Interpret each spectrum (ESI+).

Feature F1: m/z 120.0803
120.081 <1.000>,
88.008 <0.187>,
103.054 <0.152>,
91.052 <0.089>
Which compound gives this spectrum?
Ion formula probably C8H10N+. May be an in-source fragment. RT = 5.9 min

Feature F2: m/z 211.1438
211.143 <1.000> [C11H19N2O2+ (precursor)],
86.095 <0.192> [C5H12N+ loss of C6H7NO2],
98.058 <0.081> [C5H8NO+ loss of C6H11NO],
154.074 <0.069>,
114.092 <0.061>,
183.143 <0.045>,
110.083 <0.036>,
198.168 <0.034>,
138.121 <0.033>,
128.084 <0.029>,
185.062 <0.028>,
87.098 <0.025>,
169.077 <0.024>,
153.058 <0.023>
Identity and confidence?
Ion formula probably C11H19N2O2+. RT = 6.3 min.
Structure candidates for C11H18N2O2 [M+H]+, most likely first: 0.10 Cyclo(proline-leucine), CC(C)CC1NC(=O)C2CCCN2C1=O; 0.07 CCCCC1NC(=O)C2CCCN2C1=O; 0.83 something else

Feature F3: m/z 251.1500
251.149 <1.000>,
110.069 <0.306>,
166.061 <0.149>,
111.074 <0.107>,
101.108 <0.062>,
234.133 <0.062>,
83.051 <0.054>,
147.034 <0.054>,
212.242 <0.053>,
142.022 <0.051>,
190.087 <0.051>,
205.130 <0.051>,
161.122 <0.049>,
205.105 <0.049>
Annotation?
Ion formula probably C12H19N4O2+. This scan alone may not settle the call. RT = 5.9 min

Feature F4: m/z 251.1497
251.151 <1.000> [C12H19N4O2+ (precursor)],
110.072 <0.312>,
86.082 <0.132>,
249.113 <0.125>,
188.088 <0.119>,
132.103 <0.115>,
223.155 <0.115> [C11H19N4O+ loss of CO],
131.060 <0.105> [C8H7N2+ loss of C4H12N2O2],
119.051 <0.098>,
166.060 <0.098> [C7H8N3O2+ loss of C5H11N],
167.025 <0.098>,
138.066 <0.095> [C6H8N3O+ loss of C6H11NO],
95.059 <0.092> [C5H7N2+ loss of C7H12N2O2],
178.131 <0.092> [C10H16N3+ loss of C2H3NO2]
What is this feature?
Ion formula probably C12H19N4O2+. RT = 5.9 min

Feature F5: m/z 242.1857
242.186 <1.000> [C12H24N3O2+ (precursor)],
225.160 <0.490> [C12H21N2O2+ loss of NH3],
86.096 <0.207> [C5H12N+ loss of C7H12N2O2],
141.100 <0.207> [C7H13N2O+ loss of C5H11NO],
226.167 <0.139>,
152.140 <0.133>,
199.053 <0.122>,
110.058 <0.088> [C6H8NO+ loss of C6H16N2O],
113.086 <0.085>,
98.059 <0.076> [C5H8NO+ loss of C7H16N2O],
114.101 <0.071> [C5H12N3+ loss of C7H12O2],
169.078 <0.071>,
125.070 <0.068> [C6H9N2O+ loss of C6H15NO],
84.080 <0.065> [C5H10N+ loss of C7H14N2O2]
Annotation?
C12H24N3O2+; most likely C12H23N3O2 as [M+H]+. No structure assigned. This scan alone may not settle the call. RT = 5.9 min

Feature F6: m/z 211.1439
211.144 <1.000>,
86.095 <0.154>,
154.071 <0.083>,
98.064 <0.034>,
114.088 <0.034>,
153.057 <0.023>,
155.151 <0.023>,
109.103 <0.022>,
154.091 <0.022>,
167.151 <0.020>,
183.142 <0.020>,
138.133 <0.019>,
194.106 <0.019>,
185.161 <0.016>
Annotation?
Ion formula probably C11H19N2O2+. RT = 6.3 min

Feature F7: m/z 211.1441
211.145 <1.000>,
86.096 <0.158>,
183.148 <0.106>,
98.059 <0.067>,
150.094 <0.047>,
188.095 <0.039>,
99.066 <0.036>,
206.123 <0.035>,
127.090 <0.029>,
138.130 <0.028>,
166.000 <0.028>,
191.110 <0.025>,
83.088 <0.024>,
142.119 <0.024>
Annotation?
The ion is C11H19N2O2+. RT = 6.3 min

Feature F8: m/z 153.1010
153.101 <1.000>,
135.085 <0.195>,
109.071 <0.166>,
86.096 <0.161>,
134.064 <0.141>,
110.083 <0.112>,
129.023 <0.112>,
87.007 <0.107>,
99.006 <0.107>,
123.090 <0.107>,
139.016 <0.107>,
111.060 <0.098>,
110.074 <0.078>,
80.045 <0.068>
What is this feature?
Ion formula probably C8H13N2O+. This scan alone may not settle the call. RT = 6.3 min

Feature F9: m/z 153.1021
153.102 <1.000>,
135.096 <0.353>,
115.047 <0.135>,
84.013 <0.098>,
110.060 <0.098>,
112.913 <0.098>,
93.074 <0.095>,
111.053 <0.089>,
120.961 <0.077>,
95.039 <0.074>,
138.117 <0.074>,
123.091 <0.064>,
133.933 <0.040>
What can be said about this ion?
The ion is C8H13N2O+. This scan alone may not settle the call. RT = 6.3 min

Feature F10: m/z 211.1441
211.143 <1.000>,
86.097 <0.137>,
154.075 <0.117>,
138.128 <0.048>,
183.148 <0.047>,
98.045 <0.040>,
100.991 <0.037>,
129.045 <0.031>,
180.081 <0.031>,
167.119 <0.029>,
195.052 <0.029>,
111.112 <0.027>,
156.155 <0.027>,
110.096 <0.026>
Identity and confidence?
Tentatively Cyclo(proline-leucine), CC(C)CC1NC(=O)C2CCCN2C1=O or a related isomer (C11H18N2O2, [M+H]+). RT = 6.2 min

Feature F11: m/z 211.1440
211.143 <1.000> [C11H19N2O2+ (precursor)],
86.096 <0.143> [C5H12N+ loss of C6H7NO2],
98.059 <0.108> [C5H8NO+ loss of C6H11NO],
154.073 <0.078>,
155.158 <0.063>,
114.083 <0.042>,
115.085 <0.021> [C5H11N2O+ loss of C6H8O],
141.070 <0.020>,
139.131 <0.018>,
143.997 <0.018>,
166.049 <0.015>,
156.162 <0.015>,
153.070 <0.012>,
162.007 <0.012>
Best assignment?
C11H19N2O2+; most likely C11H18N2O2 as [M+H]+. No structure assigned. Likely class: Carboxylic acids and derivatives. RT = 6.2 min.
Structure candidates for C11H18N2O2 [M+H]+, most likely first: 0.15 Cyclo(proline-leucine), CC(C)CC1NC(=O)C2CCCN2C1=O; 0.85 something else

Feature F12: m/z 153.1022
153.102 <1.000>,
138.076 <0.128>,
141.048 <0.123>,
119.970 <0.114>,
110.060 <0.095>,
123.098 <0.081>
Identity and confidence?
Ion formula probably C8H13N2O+. RT = 6.2 min

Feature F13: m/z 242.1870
242.186 <1.000> [C12H24N3O2+ (precursor)],
225.159 <0.564> [C12H21N2O2+ loss of NH3],
86.095 <0.229> [C5H12N+ loss of C7H12N2O2],
84.078 <0.148>,
152.141 <0.115> [C10H18N+ loss of C2H6N2O2],
150.064 <0.109>,
113.106 <0.100> [C6H13N2+ loss of C6H11NO2],
181.098 <0.100>,
141.102 <0.086> [C7H13N2O+ loss of C5H11NO],
197.164 <0.062> [C11H21N2O+ loss of CH3NO],
210.060 <0.061>,
225.130 <0.061>,
127.049 <0.057> [C5H7N2O2+ loss of C7H17N],
154.075 <0.057>
Which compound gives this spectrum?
C12H24N3O2+; most likely C12H23N3O2 as [M+H]+. No structure assigned. This scan alone may not settle the call. RT = 5.9 min

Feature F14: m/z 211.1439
211.145 <1.000> [C11H19N2O2+ (precursor)],
86.095 <0.172> [C5H12N+ loss of C6H7NO2],
183.150 <0.107> [C10H19N2O+ loss of CO],
154.073 <0.063>,
180.056 <0.043>,
176.035 <0.031>,
184.150 <0.031>,
82.048 <0.027>,
138.127 <0.027> [C9H16N+ loss of C2H3NO2],
155.163 <0.026>,
136.125 <0.022>,
127.089 <0.021>,
189.083 <0.020>,
154.094 <0.019>
Identity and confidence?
Ion formula probably C11H19N2O2+. Likely class: Carboxylic acids and derivatives. RT = 6.4 min.
Structure candidates for C11H18N2O2 [M+H]+, most likely first: 0.12 Cyclo(proline-leucine), CC(C)CC1NC(=O)C2CCCN2C1=O; 0.88 something else

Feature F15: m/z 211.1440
211.145 <1.000> [C11H19N2O2+ (precursor)],
86.095 <0.201> [C5H12N+ loss of C6H7NO2],
98.060 <0.123> [C5H8NO+ loss of C6H11NO],
138.127 <0.061> [C9H16N+ loss of C2H3NO2],
114.091 <0.039> [C6H12NO+ loss of C5H7NO],
183.147 <0.038> [C10H19N2O+ loss of CO],
126.078 <0.034>,
143.123 <0.031>,
83.062 <0.029>,
114.054 <0.027> [C5H8NO2+ loss of C6H11N],
122.107 <0.022>,
154.070 <0.022>,
115.097 <0.021>,
192.098 <0.021>
Annotation?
Tentatively Cyclo(proline-leucine), CC(C)CC1NC(=O)C2CCCN2C1=O or a related isomer (C11H18N2O2, [M+H]+). Likely class: Carboxylic acids and derivatives. RT = 6.4 min.
Structure candidates for C11H18N2O2 [M+H]+, most likely first: 0.43 Cyclo(proline-leucine), CC(C)CC1NC(=O)C2CCCN2C1=O; 0.10 CCCCC1NC(=O)C2CCCN2C1=O; 0.47 something else

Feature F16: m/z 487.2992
375.172 <1.000> [C21H28O4P+ loss of C8H16],
431.234 <0.861> [C25H36O4P+ loss of C4H8],
263.046 <0.311>,
319.110 <0.297> [C17H20O4P+ loss of C12H24],
487.295 <0.270> [C29H44O4P+ (precursor)],
432.238 <0.217>,
376.174 <0.151>,
485.110 <0.093>,
281.058 <0.069>,
370.952 <0.063>,
441.321 <0.060>,
134.071 <0.049>,
359.163 <0.048>,
319.177 <0.046>
What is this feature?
Tentatively CC(C)(C)c1cc2c(c(C(C)(C)C)c1)OP(=O)(O)Oc1c(cc(C(C)(C)C)cc1C(C)(C)C)C2 (C29H43O4P, [M+H]+). Likely class: Organic phosphoric acids and derivatives. RT = 6.3 min.
Structure candidates for C29H43O4P [M+H]+, most likely first: 0.53 CC(C)(C)c1cc2c(c(C(C)(C)C)c1)OP(=O)(O)Oc1c(cc(C(C)(C)C)cc1C(C)(C)C)C2; 0.03 COP1(=O)Oc2c(cc(C(C)(C)C)cc2C(C)(C)C)-c2cc(C(C)(C)C)cc(C(C)(C)C)c2O1; 0.03 CC(C)(C)c1cc(C(C)(C)C)c2cc1Cc1cc(c(C(C)(C)C)cc1C(C)(C)C)OP(=O)(O)O2; 0.41 something else

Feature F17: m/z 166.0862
120.080 <1.000> [C8H10N+ loss of CH2O2],
166.087 <0.213> [C9H12NO2+ (precursor)],
121.079 <0.123>,
103.051 <0.052>,
84.960 <0.052>,
143.995 <0.047>,
131.046 <0.034>,
149.108 <0.031>,
137.105 <0.023>,
84.077 <0.022>,
107.046 <0.022>,
133.077 <0.022>,
132.044 <0.021>,
154.058 <0.020>
Identity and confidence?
The ion is C9H12NO2+. This scan alone may not settle the call. RT = 5.9 min.
Structure candidates, most likely first: 0.30 Cinnamic acid, O=C(O)C=Cc1ccccc1 as [M+NH4]+; 0.08 Phenylalanine, NC(Cc1ccccc1)C(=O)O as [M+H]+; 0.62 something else

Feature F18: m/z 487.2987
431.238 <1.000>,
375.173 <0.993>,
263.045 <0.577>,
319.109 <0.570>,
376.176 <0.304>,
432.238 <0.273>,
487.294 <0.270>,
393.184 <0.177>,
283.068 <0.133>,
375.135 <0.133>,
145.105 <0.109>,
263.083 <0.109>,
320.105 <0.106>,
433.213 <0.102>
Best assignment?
The ion is C29H44O4P+. RT = 6.3 min

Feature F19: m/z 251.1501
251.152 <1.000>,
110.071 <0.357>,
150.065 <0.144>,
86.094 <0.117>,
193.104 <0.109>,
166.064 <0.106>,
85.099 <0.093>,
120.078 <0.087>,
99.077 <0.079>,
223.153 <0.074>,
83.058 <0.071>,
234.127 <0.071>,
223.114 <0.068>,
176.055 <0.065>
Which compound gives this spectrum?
C12H19N4O2+; most likely C12H18N4O2 as [M+H]+. No structure assigned. RT = 5.9 min

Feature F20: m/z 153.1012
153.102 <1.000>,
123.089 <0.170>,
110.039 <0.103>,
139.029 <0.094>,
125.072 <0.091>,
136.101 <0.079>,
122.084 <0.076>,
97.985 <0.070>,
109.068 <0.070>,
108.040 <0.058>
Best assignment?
Ion formula probably C8H13N2O+. This scan alone may not settle the call. RT = 6.3 min

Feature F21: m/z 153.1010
153.102 <1.000> [C8H13N2O+ (precursor)],
123.091 <0.420> [C7H11N2+ loss of CH2O],
121.074 <0.110> [C7H9N2+ loss of CH4O],
92.900 <0.098>,
85.038 <0.090> [C3H5N2O+ loss of C5H8],
135.089 <0.082>
Best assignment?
C8H13N2O+; most likely C8H12N2O as [M+H]+. No structure assigned. RT = 6.4 min

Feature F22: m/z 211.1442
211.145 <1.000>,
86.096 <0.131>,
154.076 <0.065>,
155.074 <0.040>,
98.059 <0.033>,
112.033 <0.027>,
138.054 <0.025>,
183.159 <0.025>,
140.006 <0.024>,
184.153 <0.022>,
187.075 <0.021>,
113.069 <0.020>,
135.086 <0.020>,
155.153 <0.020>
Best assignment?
Low-mass fragments fit 155.153 C9H19N2+, 86.096 C5H12N+. Possible markers: 86.096 (leucine or isoleucine immonium). RT = 6.0 min

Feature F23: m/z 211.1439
211.144 <1.000> [C11H19N2O2+ (precursor)],
98.059 <0.137> [C5H8NO+ loss of C6H11NO],
138.127 <0.097> [C9H16N+ loss of C2H3NO2],
86.095 <0.084> [C5H12N+ loss of C6H7NO2],
87.101 <0.058>,
183.147 <0.058> [C10H19N2O+ loss of CO],
154.074 <0.040>,
114.089 <0.039>,
184.153 <0.031>,
139.135 <0.030>,
137.077 <0.028>,
115.936 <0.027>,
150.132 <0.022>,
114.950 <0.021>
Best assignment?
Tentatively Cyclo(proline-leucine), CC(C)CC1NC(=O)C2CCCN2C1=O or a related isomer (C11H18N2O2, [M+H]+). RT = 5.8 min.
Structure candidates for C11H18N2O2 [M+H]+, most likely first: 0.43 Cyclo(proline-leucine), CC(C)CC1NC(=O)C2CCCN2C1=O; 0.09 CCCCC1NC(=O)C2CCCN2C1=O; 0.48 something else

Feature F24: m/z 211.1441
211.144 <1.000> [C11H19N2O2+ (precursor)],
86.095 <0.290> [C5H12N+ loss of C6H7NO2],
98.059 <0.056> [C5H8NO+ loss of C6H11NO],
153.067 <0.053>,
183.153 <0.053>,
154.072 <0.047>,
140.147 <0.031>,
164.135 <0.031>,
168.109 <0.031>,
138.131 <0.030>,
179.124 <0.030>,
119.040 <0.029>,
139.125 <0.027>,
154.000 <0.027>
What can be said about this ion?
Tentatively Cyclo(proline-leucine), CC(C)CC1NC(=O)C2CCCN2C1=O or a related isomer (C11H18N2O2, [M+H]+). Likely class: Carboxylic acids and derivatives. RT = 6.0 min.
Structure candidates for C11H18N2O2 [M+H]+, most likely first: 0.34 Cyclo(proline-leucine), CC(C)CC1NC(=O)C2CCCN2C1=O; 0.10 CCCCC1NC(=O)C2CCCN2C1=O; 0.56 something else

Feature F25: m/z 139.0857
139.086 <1.000> [C7H11N2O+ (precursor)],
121.074 <0.652> [C7H9N2+ loss of H2O],
123.090 <0.113>,
109.079 <0.109>,
124.061 <0.056>
What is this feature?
C7H11N2O+; most likely C7H10N2O as [M+H]+. No structure assigned. RT = 6.1 min.
Structure candidates for C7H10N2O [M+H]+, most likely first: 0.15 CCc1cncc(CO)n1 (in silico); 0.03 (5-ethenyl-1-methylimidazol-2-yl)methanol, C=Cc1cnc(CO)n1C; 0.82 something else

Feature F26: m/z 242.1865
242.185 <1.000> [C12H24N3O2+ (precursor)],
225.157 <0.620> [C12H21N2O2+ loss of NH3],
197.163 <0.226> [C11H21N2O+ loss of CH3NO],
86.096 <0.121> [C5H12N+ loss of C7H12N2O2],
152.144 <0.105> [C10H18N+ loss of C2H6N2O2],
141.100 <0.103>,
181.091 <0.096>,
84.080 <0.078> [C5H10N+ loss of C7H14N2O2],
102.092 <0.072> [C5H12NO+ loss of C7H12N2O],
120.080 <0.069> [C8H10N+ loss of C4H14N2O2],
181.063 <0.069>,
142.111 <0.067>,
156.079 <0.065>,
169.101 <0.065>
Which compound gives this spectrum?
Ion formula probably C12H24N3O2+. RT = 5.9 min.
Structure candidates for C12H23N3O2 [M+H]+, most likely first: 0.21 3-(4-aminobutyl)-6-(2-methylpropyl)piperazine-2,5-dione, CC(C)CC1NC(=O)C(CCCCN)NC1=O; 0.79 something else

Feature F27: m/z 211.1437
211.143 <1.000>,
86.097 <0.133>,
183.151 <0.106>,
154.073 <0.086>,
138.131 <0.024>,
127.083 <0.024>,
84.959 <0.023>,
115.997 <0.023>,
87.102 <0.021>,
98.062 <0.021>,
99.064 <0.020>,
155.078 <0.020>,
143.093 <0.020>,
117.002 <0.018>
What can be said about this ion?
The ion is C11H19N2O2+. RT = 5.9 min

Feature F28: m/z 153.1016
153.101 <1.000> [C8H13N2O+ (precursor)],
135.090 <0.506> [C8H11N2+ loss of H2O],
110.060 <0.236> [C6H8NO+ loss of C2H5N],
123.086 <0.144>,
146.940 <0.107>,
126.047 <0.089>,
110.084 <0.077>
What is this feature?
C8H13N2O+; most likely C8H12N2O as [M+H]+. No structure assigned. This scan alone may not settle the call. RT = 5.7 min.
Structure candidates for C8H12N2O [M+H]+, most likely first: 0.06 Cc1cnc(CCO)c(C)n1 (in silico); 0.05 CCc1cnc(CCO)cn1 (in silico); 0.05 CCc1cncc(CCO)n1 (in silico); 0.84 something else

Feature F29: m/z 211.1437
211.143 <1.000> [C11H19N2O2+ (precursor)],
86.096 <0.147> [C5H12N+ loss of C6H7NO2],
114.088 <0.077>,
98.057 <0.052>,
183.150 <0.046> [C10H19N2O+ loss of CO],
155.160 <0.032>,
110.070 <0.028>,
140.143 <0.026> [C9H18N+ loss of C2HNO2],
149.059 <0.025>,
98.096 <0.024> [C6H12N+ loss of C5H7NO2],
125.071 <0.020> [C6H9N2O+ loss of C5H10O],
144.000 <0.019>,
156.158 <0.018>,
167.062 <0.018>
What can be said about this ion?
Tentatively Cyclo(proline-leucine), CC(C)CC1NC(=O)C2CCCN2C1=O or a related isomer (C11H18N2O2, [M+H]+). Likely class: Carboxylic acids and derivatives. RT = 6.2 min.
Structure candidates for C11H18N2O2 [M+H]+, most likely first: 0.43 Cyclo(proline-leucine), CC(C)CC1NC(=O)C2CCCN2C1=O; 0.12 CCCCC1NC(=O)C2CCCN2C1=O; 0.45 something else

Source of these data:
Organism or sample type: Hafnia alvei
Instrument: maXis 4G
Medium: tryptic soy broth
Extract: solid-phase extraction, methanol eluate
Material: culture supernatant
Data set: AMG Bloom Attack
MassIVE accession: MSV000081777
